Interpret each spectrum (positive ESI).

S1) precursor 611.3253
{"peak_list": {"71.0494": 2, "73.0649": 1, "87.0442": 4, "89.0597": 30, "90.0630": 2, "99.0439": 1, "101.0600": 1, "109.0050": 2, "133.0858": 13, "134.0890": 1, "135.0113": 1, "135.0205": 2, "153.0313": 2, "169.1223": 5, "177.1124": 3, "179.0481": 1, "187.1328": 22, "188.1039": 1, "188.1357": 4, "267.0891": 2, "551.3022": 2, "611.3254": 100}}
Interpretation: C26H52NaO14+; most likely C26H52O14 as [M+Na]+. No structure assigned. This ion alone may not settle the call. Confidence 0.83. Observed at 203 s.
Peaks: m/z 71.0494 C4H7O+; m/z 87.0442 C4H7O2+; m/z 89.0597 C4H9O2+; m/z 169.1223 C10H17O2+; m/z 177.1124 C8H17O4+; m/z 187.1328 C10H19O3+; m/z 551.3022 C24H48NaO12+ loss of C2H4O2; m/z 611.3254 C26H52NaO14+ (precursor)

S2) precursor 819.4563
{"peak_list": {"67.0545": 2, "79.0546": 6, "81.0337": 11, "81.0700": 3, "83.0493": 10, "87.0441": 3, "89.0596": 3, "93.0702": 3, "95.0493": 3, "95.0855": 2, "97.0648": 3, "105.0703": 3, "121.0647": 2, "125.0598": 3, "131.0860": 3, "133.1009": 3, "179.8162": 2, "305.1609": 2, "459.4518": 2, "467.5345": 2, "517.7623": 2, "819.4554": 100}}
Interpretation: C35H72NaO19+; most likely C35H72O19 as [M+Na]+. No structure assigned. This ion alone may not settle the call. Confidence 0.78. Observed at 203 s.
Peaks: m/z 67.0545 C5H7+; m/z 79.0546 C6H7+; m/z 81.0337 C5H5O+; m/z 81.0700 C6H9+; m/z 83.0493 C5H7O+; m/z 87.0441 C4H7O2+; m/z 89.0596 C4H9O2+; m/z 93.0702 C7H9+; m/z 95.0493 C6H7O+; m/z 95.0855 C7H11+; m/z 97.0648 C6H9O+; m/z 105.0703 C8H9+; m/z 121.0647 C8H9O+; m/z 125.0598 C7H9O2+; m/z 131.0860 C10H11+; m/z 459.4518 C30H60NaO+; m/z 819.4554 C35H72NaO19+ (precursor)

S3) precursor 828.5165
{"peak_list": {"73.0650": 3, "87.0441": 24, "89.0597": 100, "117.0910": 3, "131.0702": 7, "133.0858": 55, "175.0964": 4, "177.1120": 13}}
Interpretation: Likely OCCOCCOCCOCCOCCOCCOCCOCCOCCOCCOCCOCCOCCOCCOCCOCCOCCOCCO (C36H74O19, [M+NH4]+). Class: Organooxygen compounds. Confidence 0.70. Observed at 204 s.
Chance of each structure for C36H74O19 [M+NH4]+: OCCOCCOCCOCCOCCOCCOCCOCCOCCOCCOCCOCCOCCOCCOCCOCCOCCOCCO: 0.70; other: 0.30
Peaks: m/z 87.0441 C4H7O2+; m/z 89.0597 C4H9O2+ (*CCOCCO); m/z 131.0702 C6H11O3+; m/z 177.1120 C8H17O4+ (*CCOCCOCCOCCO)

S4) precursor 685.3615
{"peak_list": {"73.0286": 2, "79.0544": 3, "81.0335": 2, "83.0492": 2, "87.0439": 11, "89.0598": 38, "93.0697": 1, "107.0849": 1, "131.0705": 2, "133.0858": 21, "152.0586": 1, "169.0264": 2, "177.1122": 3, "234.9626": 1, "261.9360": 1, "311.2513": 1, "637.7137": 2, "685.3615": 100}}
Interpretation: C29H58NaO16+; most likely C29H58O16 as [M+Na]+. No structure assigned. Class: Carboxylic acids and derivatives. This ion alone may not settle the call. Confidence 0.77. Observed at 205 s.
Peaks: m/z 73.0286 C3H5O2+; m/z 79.0544 C6H7+; m/z 81.0335 C5H5O+; m/z 83.0492 C5H7O+; m/z 87.0439 C4H7O2+; m/z 89.0598 C4H9O2+; m/z 131.0705 C6H11O3+; m/z 177.1122 C8H17O4+; m/z 685.3615 C29H58NaO16+ (precursor)

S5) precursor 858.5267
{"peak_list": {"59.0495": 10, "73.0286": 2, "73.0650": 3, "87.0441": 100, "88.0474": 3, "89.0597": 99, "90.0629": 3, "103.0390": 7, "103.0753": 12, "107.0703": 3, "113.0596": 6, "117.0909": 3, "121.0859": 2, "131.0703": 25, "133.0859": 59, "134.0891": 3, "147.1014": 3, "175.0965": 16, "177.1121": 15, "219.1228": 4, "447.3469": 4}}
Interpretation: By mass alone: 131.0703 C6H11O3+, 113.0596 C6H9O2+, 103.0753 C5H11O2+, 103.0390 C4H7O3+, 89.0597 C4H9O2+, 87.0441 C4H7O2+, 59.0495 C3H7O+. No formula scored well. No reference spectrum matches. Observed at 206 s.

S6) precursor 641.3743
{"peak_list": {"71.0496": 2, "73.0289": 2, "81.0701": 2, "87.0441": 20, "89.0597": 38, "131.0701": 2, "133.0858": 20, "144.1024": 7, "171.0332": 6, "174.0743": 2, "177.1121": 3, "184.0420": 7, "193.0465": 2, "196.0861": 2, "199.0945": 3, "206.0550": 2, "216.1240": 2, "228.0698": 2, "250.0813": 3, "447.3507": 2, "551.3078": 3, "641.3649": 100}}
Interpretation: By mass alone: 144.1024 C7H14NO2+, 131.0701 C6H11O3+, 89.0597 C4H9O2+, 87.0441 C4H7O2+, 81.0701 C6H9+. No formula scored well. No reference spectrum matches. Observed at 207 s.

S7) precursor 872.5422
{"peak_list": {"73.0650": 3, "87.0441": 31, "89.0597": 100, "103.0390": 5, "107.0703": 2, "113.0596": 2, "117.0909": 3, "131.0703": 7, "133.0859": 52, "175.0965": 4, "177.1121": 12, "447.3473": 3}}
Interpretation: Likely OCCOCCOCCOCCOCCOCCOCCOCCOCCOCCOCCOCCOCCOCCOCCOCCOCCOCCOCCO (C38H78O20, [M+NH4]+). Class: Organooxygen compounds. Confidence 0.73. Observed at 208 s.
Chance of each structure for C38H78O20 [M+NH4]+: OCCOCCOCCOCCOCCOCCOCCOCCOCCOCCOCCOCCOCCOCCOCCOCCOCCOCCOCCO: 0.73; other: 0.27
Peaks: m/z 87.0441 C4H7O2+; m/z 89.0597 C4H9O2+ (*CCOCCO); m/z 103.0390 C4H7O3+; m/z 131.0703 C6H11O3+; m/z 177.1121 C8H17O4+ (*CCOCCOCCOCCO)

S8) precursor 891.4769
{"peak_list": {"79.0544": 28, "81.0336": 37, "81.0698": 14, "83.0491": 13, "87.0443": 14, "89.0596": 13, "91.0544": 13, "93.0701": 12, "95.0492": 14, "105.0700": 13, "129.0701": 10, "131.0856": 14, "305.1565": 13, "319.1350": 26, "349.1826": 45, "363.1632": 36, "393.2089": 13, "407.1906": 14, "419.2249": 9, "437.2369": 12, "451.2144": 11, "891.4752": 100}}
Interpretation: By mass alone: 131.0856 C10H11+, 129.0701 C10H9+, 105.0700 C8H9+, 95.0492 C6H7O+, 93.0701 C7H9+, 91.0544 C7H7+, 89.0596 C4H9O2+, 87.0443 C4H7O2+, 83.0491 C5H7O+, 81.0698 C6H9+, 81.0336 C5H5O+, 79.0544 C6H7+. No formula scored well. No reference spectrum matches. Observed at 209 s.

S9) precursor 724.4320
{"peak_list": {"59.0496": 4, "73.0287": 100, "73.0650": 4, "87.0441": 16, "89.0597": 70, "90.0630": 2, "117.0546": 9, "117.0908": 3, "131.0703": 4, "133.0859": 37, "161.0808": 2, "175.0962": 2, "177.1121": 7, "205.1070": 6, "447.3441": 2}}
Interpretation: C31H66NO17+; most likely C31H62O17 as [M+NH4]+. No structure assigned. Class: Carboxylic acids and derivatives. Confidence 0.82. Observed at 209 s.
Chance of each structure for C31H62O17 [M+NH4]+: O=C(O)CCOCCOCCOCCOCCOCCOCCOCCOCCOCCOCCOCCOCCOCCOCCO: 0.15; O=COCCOCCOCCOCCOCCOCCOCCOCCOCCOCCOCCOCCOCCOCCOCCO (in silico): 0.10; COC(=O)COCCOCCOCCOCCOCCOCCOCCOCCOCCOCCOCCOCCOCCOCCO: 0.08; other: 0.67
Peaks: m/z 73.0287 C3H5O2+; m/z 87.0441 C4H7O2+; m/z 89.0597 C4H9O2+; m/z 117.0546 C5H9O3+; m/z 177.1121 C8H17O4+; m/z 205.1070 C9H17O5+

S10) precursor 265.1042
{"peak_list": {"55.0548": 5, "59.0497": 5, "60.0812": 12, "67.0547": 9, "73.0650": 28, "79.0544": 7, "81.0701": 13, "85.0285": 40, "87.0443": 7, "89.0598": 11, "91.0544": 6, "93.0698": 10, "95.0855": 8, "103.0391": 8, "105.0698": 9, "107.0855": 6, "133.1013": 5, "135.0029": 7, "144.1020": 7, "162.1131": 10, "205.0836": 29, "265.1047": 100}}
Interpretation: Best ion formula, uncertain: C12H18NaO5+. Confidence 0.51. Observed at 210 s.
Peaks: m/z 55.0548 C4H7+; m/z 59.0497 C3H7O+; m/z 67.0547 C5H7+; m/z 73.0650 C4H9O+; m/z 79.0544 C6H7+; m/z 81.0701 C6H9+; m/z 85.0285 C4H5O2+; m/z 87.0443 C4H7O2+; m/z 89.0598 C4H9O2+; m/z 91.0544 C7H7+; m/z 93.0698 C7H9+; m/z 95.0855 C7H11+; m/z 103.0391 C4H7O3+; m/z 105.0698 C8H9+; m/z 107.0855 C8H11+; m/z 205.0836 C10H14NaO3+ loss of C2H4O2; m/z 265.1047 C12H18NaO5+ (precursor)

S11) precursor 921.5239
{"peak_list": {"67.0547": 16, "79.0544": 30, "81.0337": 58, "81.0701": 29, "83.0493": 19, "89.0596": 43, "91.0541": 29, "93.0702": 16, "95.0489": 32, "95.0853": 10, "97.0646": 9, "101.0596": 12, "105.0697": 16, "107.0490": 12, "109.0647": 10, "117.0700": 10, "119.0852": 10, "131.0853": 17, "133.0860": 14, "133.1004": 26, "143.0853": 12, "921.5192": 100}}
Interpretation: [M+Na]+ of C40H82O21; best candidate, uncertain: OCCOCCOCCOCCOCCOCCOCCOCCOCCOCCOCCOCCOCCOCCOCCOCCOCCOCCOCCOCCO. A better scan would help confirm this. Confidence 0.60. Observed at 211 s.
Chance of each structure for C40H82O21 [M+Na]+: OCCOCCOCCOCCOCCOCCOCCOCCOCCOCCOCCOCCOCCOCCOCCOCCOCCOCCOCCOCCO: 0.60; other: 0.40
Peaks: m/z 67.0547 C5H7+; m/z 79.0544 C6H7+; m/z 81.0337 C5H5O+; m/z 81.0701 C6H9+; m/z 83.0493 C5H7O+; m/z 89.0596 C4H9O2+; m/z 91.0541 C7H7+; m/z 93.0702 C7H9+; m/z 95.0489 C6H7O+; m/z 95.0853 C7H11+; m/z 97.0646 C6H9O+; m/z 101.0596 C5H9O2+; m/z 105.0697 C8H9+; m/z 107.0490 C7H7O+; m/z 109.0647 C7H9O+; m/z 117.0700 C9H9+; m/z 119.0852 C9H11+; m/z 131.0853 C10H11+; m/z 143.0853 C11H11+; m/z 921.5192 C40H82NaO21+ (precursor)

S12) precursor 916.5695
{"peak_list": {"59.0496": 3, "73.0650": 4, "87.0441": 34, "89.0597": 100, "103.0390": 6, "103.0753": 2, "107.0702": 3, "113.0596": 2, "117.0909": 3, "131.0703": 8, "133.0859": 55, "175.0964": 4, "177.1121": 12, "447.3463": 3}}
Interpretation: Likely OCCOCCOCCOCCOCCOCCOCCOCCOCCOCCOCCOCCOCCOCCOCCOCCOCCOCCOCCOCCO (C40H82O21, [M+NH4]+). Class: Organooxygen compounds. Confidence 0.77. Observed at 211 s.
Chance of each structure for C40H82O21 [M+NH4]+: OCCOCCOCCOCCOCCOCCOCCOCCOCCOCCOCCOCCOCCOCCOCCOCCOCCOCCOCCOCCO: 0.77; other: 0.23
Peaks: m/z 87.0441 C4H7O2+; m/z 89.0597 C4H9O2+ (*CCOCCO); m/z 103.0390 C4H7O3+; m/z 131.0703 C6H11O3+; m/z 177.1121 C8H17O4+ (*CCOCCOCCOCCO)

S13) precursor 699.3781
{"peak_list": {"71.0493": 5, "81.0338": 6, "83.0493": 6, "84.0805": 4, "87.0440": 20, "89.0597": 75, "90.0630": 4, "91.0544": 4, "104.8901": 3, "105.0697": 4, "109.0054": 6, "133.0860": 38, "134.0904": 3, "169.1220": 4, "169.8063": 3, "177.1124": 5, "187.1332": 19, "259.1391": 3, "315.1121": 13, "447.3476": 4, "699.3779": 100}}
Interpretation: Best ion formula, uncertain: C30H60NaO16+. This ion alone may not settle the call. Confidence 0.73. Observed at 212 s.
Peaks: m/z 71.0493 C4H7O+; m/z 81.0338 C5H5O+; m/z 83.0493 C5H7O+; m/z 87.0440 C4H7O2+; m/z 89.0597 C4H9O2+; m/z 91.0544 C7H7+; m/z 105.0697 C8H9+; m/z 169.1220 C10H17O2+; m/z 177.1124 C8H17O4+; m/z 187.1332 C10H19O3+; m/z 447.3476 C28H47O4+; m/z 699.3779 C30H60NaO16+ (precursor)

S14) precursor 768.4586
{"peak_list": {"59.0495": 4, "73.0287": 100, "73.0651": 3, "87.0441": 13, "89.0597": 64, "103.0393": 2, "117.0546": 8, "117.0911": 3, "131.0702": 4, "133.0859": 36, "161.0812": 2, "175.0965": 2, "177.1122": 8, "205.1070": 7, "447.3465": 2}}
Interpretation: C33H70NO18+; most likely C33H66O18 as [M+NH4]+. No structure assigned. Confidence 0.77. Observed at 213 s.
Chance of each structure for C33H66O18 [M+NH4]+: O=C(O)CCOCCOCCOCCOCCOCCOCCOCCOCCOCCOCCOCCOCCOCCOCCOCCO: 0.20; COC(=O)COCCOCCOCCOCCOCCOCCOCCOCCOCCOCCOCCOCCOCCOCCOCCO: 0.11; O=COCCOCCOCCOCCOCCOCCOCCOCCOCCOCCOCCOCCOCCOCCOCCOCCO (in silico): 0.09; other: 0.60
Peaks: m/z 73.0287 C3H5O2+; m/z 87.0441 C4H7O2+; m/z 89.0597 C4H9O2+; m/z 117.0546 C5H9O3+; m/z 177.1122 C8H17O4+; m/z 205.1070 C9H17O5+

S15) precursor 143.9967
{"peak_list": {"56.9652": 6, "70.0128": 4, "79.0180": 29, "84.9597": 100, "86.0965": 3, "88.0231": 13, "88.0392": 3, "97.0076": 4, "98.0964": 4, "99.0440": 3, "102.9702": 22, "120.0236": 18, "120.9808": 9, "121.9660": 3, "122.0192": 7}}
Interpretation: Likely inorganic or metal-containing ion. A better scan would help confirm this. Confidence 0.78. Observed at 213 s.

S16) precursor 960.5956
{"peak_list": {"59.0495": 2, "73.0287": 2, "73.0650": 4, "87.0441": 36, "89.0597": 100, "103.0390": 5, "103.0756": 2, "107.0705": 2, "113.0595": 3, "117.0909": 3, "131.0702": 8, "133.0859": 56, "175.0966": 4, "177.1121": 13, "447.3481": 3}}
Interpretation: Likely OCCOCCOCCOCCOCCOCCOCCOCCOCCOCCOCCOCCOCCOCCOCCOCCOCCOCCOCCOCCOCCO (C42H86O22, [M+NH4]+). Class: Organooxygen compounds. Confidence 0.77. Observed at 214 s.
Chance of each structure for C42H86O22 [M+NH4]+: OCCOCCOCCOCCOCCOCCOCCOCCOCCOCCOCCOCCOCCOCCOCCOCCOCCOCCOCCOCCOCCO: 0.77; other: 0.23
Peaks: m/z 87.0441 C4H7O2+; m/z 89.0597 C4H9O2+ (*CCOCCO); m/z 103.0390 C4H7O3+; m/z 131.0702 C6H11O3+; m/z 175.0966 C8H15O4+; m/z 177.1121 C8H17O4+ (*CCOCCOCCOCCO)

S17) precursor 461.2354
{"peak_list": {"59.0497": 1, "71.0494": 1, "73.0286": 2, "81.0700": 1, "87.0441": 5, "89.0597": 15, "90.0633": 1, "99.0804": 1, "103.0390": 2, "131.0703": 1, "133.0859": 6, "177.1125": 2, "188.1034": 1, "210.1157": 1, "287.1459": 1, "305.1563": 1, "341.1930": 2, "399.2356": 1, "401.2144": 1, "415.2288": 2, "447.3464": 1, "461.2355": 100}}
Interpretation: C20H38NaO10+; most likely C20H38O10 as [M+Na]+. No structure assigned. This ion alone may not settle the call. Confidence 0.87. Observed at 217 s.
Peaks: m/z 59.0497 C3H7O+; m/z 71.0494 C4H7O+; m/z 73.0286 C3H5O2+; m/z 81.0700 C6H9+; m/z 87.0441 C4H7O2+; m/z 89.0597 C4H9O2+; m/z 99.0804 C6H11O+; m/z 103.0390 C4H7O3+; m/z 131.0703 C6H11O3+; m/z 177.1125 C8H17O4+; m/z 287.1459 C12H24NaO6+; m/z 305.1563 C12H26NaO7+; m/z 341.1930 C16H30NaO6+; m/z 399.2356 C19H36NaO7+ loss of CH2O3; m/z 401.2144 C18H34NaO8+ loss of C2H4O2; m/z 415.2288 C19H36NaO8+ loss of CH2O2; m/z 461.2355 C20H38NaO10+ (precursor)

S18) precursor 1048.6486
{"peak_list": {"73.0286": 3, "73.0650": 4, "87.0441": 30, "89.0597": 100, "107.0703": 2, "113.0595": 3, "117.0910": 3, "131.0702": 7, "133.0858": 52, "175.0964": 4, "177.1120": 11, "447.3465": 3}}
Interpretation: [M+NH4]+ of C46H94O24; best candidate, uncertain: OCCOCCOCCOCCOCCOCCOCCOCCOCCOCCOCCOCCOCCOCCOCCOCCOCCOCCOCCOCCOCCOCCOCCO. Confidence 0.67. Observed at 219 s.
Chance of each structure for C46H94O24 [M+NH4]+: OCCOCCOCCOCCOCCOCCOCCOCCOCCOCCOCCOCCOCCOCCOCCOCCOCCOCCOCCOCCOCCOCCOCCO: 0.67; other: 0.33
Peaks: m/z 87.0441 C4H7O2+; m/z 89.0597 C4H9O2+; m/z 131.0702 C6H11O3+; m/z 177.1120 C8H17O4+

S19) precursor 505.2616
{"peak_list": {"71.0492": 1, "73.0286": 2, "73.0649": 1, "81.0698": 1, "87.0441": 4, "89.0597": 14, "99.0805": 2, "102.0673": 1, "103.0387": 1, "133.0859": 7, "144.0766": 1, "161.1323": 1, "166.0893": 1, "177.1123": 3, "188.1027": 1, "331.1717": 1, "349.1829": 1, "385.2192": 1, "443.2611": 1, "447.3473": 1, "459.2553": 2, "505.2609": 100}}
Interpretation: C22H42NaO11+; most likely C22H42O11 as [M+Na]+. No structure assigned. This ion alone may not settle the call. Confidence 0.90. Observed at 222 s.
Peaks: m/z 71.0492 C4H7O+; m/z 73.0286 C3H5O2+; m/z 73.0649 C4H9O+; m/z 81.0698 C6H9+; m/z 87.0441 C4H7O2+; m/z 89.0597 C4H9O2+; m/z 99.0805 C6H11O+; m/z 103.0387 C4H7O3+; m/z 161.1323 C12H17+; m/z 177.1123 C8H17O4+; m/z 331.1717 C14H28NaO7+; m/z 349.1829 C14H30NaO8+; m/z 385.2192 C18H34NaO7+; m/z 443.2611 C21H40NaO8+ loss of CH2O3; m/z 459.2553 C21H40NaO9+ loss of CH2O2; m/z 505.2609 C22H42NaO11+ (precursor)

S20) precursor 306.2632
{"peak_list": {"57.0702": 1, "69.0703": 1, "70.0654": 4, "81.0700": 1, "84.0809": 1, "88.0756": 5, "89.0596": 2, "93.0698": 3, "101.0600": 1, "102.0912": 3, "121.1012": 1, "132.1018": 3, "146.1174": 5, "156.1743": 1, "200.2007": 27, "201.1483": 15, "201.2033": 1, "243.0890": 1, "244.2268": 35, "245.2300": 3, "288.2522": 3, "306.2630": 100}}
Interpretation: [M+H]+ of C16H35NO4; best candidate, uncertain: 2-[2-[2-(2-hydroxyethoxy)ethyl-octylamino]ethoxy]ethanol, CCCCCCCCN(CCOCCO)CCOCCO. Confidence 0.56. Observed at 224 s.
Chance of each structure for C16H35NO4 [M+H]+: 2-[2-[2-(2-hydroxyethoxy)ethyl-octylamino]ethoxy]ethanol, CCCCCCCCN(CCOCCO)CCOCCO: 0.56; other: 0.44
Peaks: m/z 70.0654 C4H8N+; m/z 88.0756 C4H10NO+; m/z 93.0698 C7H9+; m/z 102.0912 C5H12NO+; m/z 132.1018 C6H14NO2+; m/z 146.1174 C7H16NO2+; m/z 200.2007 C12H26NO+; m/z 244.2268 C14H30NO2+ loss of C2H6O2; m/z 288.2522 C16H34NO3+ loss of H2O; m/z 306.2630 C16H36NO4+ (precursor)

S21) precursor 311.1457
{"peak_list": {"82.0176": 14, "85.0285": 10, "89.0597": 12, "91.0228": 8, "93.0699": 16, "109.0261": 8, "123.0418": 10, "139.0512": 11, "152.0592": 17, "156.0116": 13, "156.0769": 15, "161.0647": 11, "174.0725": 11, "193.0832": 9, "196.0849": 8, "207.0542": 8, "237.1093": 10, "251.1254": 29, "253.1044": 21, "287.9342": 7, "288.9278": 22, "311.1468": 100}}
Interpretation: Best ion formula, uncertain: C14H24NaO6+. A better scan would help confirm this. Confidence 0.66. Observed at 225 s.
Peaks: m/z 85.0285 C4H5O2+; m/z 89.0597 C4H9O2+; m/z 93.0699 C7H9+; m/z 109.0261 C4H6NaO2+; m/z 123.0418 C5H8NaO2+; m/z 193.0832 C9H14NaO3+; m/z 237.1093 C11H18NaO4+ loss of C3H6O2; m/z 251.1254 C12H20NaO4+ loss of C2H4O2; m/z 253.1044 C11H18NaO5+ loss of C3H6O; m/z 311.1468 C14H24NaO6+ (precursor)

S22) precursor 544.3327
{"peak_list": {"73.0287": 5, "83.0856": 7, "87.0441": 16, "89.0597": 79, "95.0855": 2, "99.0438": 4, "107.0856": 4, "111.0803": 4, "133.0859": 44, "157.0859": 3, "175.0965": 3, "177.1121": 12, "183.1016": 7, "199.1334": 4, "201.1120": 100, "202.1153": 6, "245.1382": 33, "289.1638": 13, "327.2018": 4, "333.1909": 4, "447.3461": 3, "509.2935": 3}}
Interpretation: [M+NH4]+ of C24H46O12; best candidate, uncertain: O=C(CCCCCCC(=O)OCCOCCOCCOCCO)OCCOCCOCCOCCO. Class: Fatty Acyls. Confidence 0.60. Observed at 227 s.
Chance of each structure for C24H46O12 [M+NH4]+: O=C(CCCCCCC(=O)OCCOCCOCCOCCO)OCCOCCOCCOCCO: 0.60; other: 0.40
Peaks: m/z 73.0287 C3H5O2+; m/z 83.0856 C6H11+; m/z 87.0441 C4H7O2+; m/z 89.0597 C4H9O2+; m/z 111.0803 C7H11O+; m/z 177.1121 C8H17O4+; m/z 183.1016 C10H15O3+; m/z 201.1120 C10H17O4+; m/z 245.1382 C12H21O5+; m/z 289.1638 C14H25O6+

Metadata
Organism: Homo sapiens
Acquired on: Q Exactive
Study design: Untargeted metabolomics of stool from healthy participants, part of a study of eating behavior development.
Method: C18 RP-UHPLC, Q Exactive, positive mode
Material: stool
Clinical group: healthy
Extract: ethanol-water (9:1)
Data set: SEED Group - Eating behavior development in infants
